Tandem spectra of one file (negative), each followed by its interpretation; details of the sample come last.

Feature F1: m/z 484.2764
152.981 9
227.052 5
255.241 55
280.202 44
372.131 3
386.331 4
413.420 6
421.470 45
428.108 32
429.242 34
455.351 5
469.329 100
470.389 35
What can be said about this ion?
Tentative composition C22H44O9P-. What was isolated is the M+1 isotope of that ion. tR 78.1 min. CE 35.

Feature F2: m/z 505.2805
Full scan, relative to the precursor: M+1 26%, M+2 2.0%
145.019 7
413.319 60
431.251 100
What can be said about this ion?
Composition C28H41O8-; not identified further. This scan alone may not settle the call. Some main peaks are unassigned, so the spectrum may be mixed. tR 78.1 min. CE 35.

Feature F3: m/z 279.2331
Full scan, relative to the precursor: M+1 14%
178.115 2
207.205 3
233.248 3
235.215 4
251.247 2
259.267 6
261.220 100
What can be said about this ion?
Tentative composition C18H31O2-. tR 78.3 min. CE 35.

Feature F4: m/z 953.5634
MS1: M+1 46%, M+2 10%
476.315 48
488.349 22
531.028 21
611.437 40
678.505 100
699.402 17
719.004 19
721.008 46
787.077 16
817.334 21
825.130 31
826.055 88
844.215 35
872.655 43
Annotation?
Tentative composition C46H87N2O14P2-. This ion alone may not settle the call. Some main peaks are unassigned, so the spectrum may be mixed. tR 78.3 min. CE 35.

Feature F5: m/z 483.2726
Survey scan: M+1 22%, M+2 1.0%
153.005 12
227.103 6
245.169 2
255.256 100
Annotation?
Tentative composition C22H44O9P-. This scan alone may not settle the call. Some main peaks are unassigned, so the spectrum may be mixed. tR 78.5 min. CE 35.

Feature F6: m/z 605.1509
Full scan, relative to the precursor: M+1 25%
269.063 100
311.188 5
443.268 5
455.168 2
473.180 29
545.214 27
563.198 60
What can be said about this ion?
Tentative composition C28H29O15-. tR 78.5 min. CE 35.

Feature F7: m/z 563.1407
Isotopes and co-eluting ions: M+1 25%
269.066 100 C12H13O7-
311.083 3
431.261 17
443.163 3
Which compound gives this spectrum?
Tentative composition C26H27O14-. tR 78.7 min. CE 35.

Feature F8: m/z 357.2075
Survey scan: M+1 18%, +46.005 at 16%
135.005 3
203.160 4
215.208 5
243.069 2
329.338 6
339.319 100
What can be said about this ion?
Composition C22H29O4-; not identified further. This scan alone may not settle the call. Some main peaks are unassigned, so the spectrum may be mixed. tR 78.8 min. CE 35.

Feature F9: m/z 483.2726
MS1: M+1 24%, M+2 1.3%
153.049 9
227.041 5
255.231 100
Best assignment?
Composition C22H44O9P-; not identified further. This scan alone may not settle the call. tR 78.9 min. CE 35.

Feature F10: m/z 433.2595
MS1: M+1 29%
145.050 100 C6H9O4-
163.075 6
287.329 11
387.148 9
415.407 4
Best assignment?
Tentative composition C25H37O6-. This scan alone may not settle the call. tR 79.1 min. CE 35.

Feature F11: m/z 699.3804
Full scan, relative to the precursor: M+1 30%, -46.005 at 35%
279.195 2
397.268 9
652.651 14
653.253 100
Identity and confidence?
Tentative composition C32H59O16-. This ion alone may not settle the call. Some main peaks are unassigned, so the spectrum may be mixed. tR 79.3 min. CE 35.

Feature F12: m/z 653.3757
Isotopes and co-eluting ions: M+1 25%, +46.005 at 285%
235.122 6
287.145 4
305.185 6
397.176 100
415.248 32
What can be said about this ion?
Tentative composition C31H57O14-. This scan alone may not settle the call. Some main peaks are unassigned, so the spectrum may be mixed. tR 79.3 min. CE 35.

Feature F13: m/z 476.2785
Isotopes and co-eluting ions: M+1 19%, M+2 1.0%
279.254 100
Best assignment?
Composition C23H43NO7P-; not identified further. This scan alone may not settle the call. tR 79.4 min. CE 35.

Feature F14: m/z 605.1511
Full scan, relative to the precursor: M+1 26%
269.081 100 C16H13O4-
311.178 5
443.233 6
473.166 31
545.134 31
563.139 65 C26H27O14- (loss of C2H2O)
Best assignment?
Tentative composition C28H29O15-. tR 79.4 min. CE 35.

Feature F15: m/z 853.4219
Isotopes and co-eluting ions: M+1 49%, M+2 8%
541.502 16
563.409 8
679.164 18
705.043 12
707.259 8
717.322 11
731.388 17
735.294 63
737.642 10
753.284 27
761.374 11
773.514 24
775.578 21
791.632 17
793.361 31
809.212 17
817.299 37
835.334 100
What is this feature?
Tentative composition C43H65O17-. Some main peaks are unassigned, so the spectrum may be mixed. tR 79.5 min. CE 35.

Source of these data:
Listed for the study as a whole: Petroselinum crispum, blank sample
Acquired on: LTQ-FT (Thermo Fisher Scientific)
This injection: organism: Petroselinum crispum; tissue: shoot; cultivar: Paramount; treatment: greenhouse grown, 34S labeled
Study: LC-MS analysis of parsley
